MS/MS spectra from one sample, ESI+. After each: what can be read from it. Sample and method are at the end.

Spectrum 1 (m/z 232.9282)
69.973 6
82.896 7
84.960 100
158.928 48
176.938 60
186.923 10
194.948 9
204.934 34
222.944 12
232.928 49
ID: Likely inorganic or metal-containing ion. RT 3.8 min.

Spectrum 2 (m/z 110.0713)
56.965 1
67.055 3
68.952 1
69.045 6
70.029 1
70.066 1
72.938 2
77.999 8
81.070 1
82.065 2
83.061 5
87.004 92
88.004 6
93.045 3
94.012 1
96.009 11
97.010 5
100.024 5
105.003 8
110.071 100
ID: Likely formula C5H7N3 ([M+H]+, ion C5H8N3+). RT 4.7 min.

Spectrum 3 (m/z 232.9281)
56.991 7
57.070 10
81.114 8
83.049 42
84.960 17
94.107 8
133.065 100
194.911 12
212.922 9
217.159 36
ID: No confident match or formula. RT 6.9 min.

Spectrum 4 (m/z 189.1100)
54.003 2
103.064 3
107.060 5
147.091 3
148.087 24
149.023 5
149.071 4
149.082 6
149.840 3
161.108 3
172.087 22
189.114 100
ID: Low-mass fragments fit 107.060 C6H7N2+. RT 8.6 min.

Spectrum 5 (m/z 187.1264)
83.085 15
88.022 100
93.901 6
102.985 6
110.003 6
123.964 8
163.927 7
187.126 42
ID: Likely formula C9H18N2S ([M+H]+, ion C9H19N2S+). RT 9.5 min.
Ranked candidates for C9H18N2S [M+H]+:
CSCC(N)=NC1CCCCC1 (in silico): 0.04
3-butyl-2,3,6,7-tetrahydro-1,4-thiazepin-5-amine, CCCCC1CSCCC(N)=N1: 0.04
3-(2-methylpropyl)-2,3,6,7-tetrahydro-1,4-thiazepin-5-amine, CC(C)CC1CSCCC(N)=N1: 0.04
not listed: 0.88
Peak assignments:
83.085: C6H11+
88.022: C3H6NS+ (C6H13N lost)
187.126: precursor

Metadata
MS platform: Q Exactive
Sample metadata: run type: blank
Project: SEED - Saliva Dataset
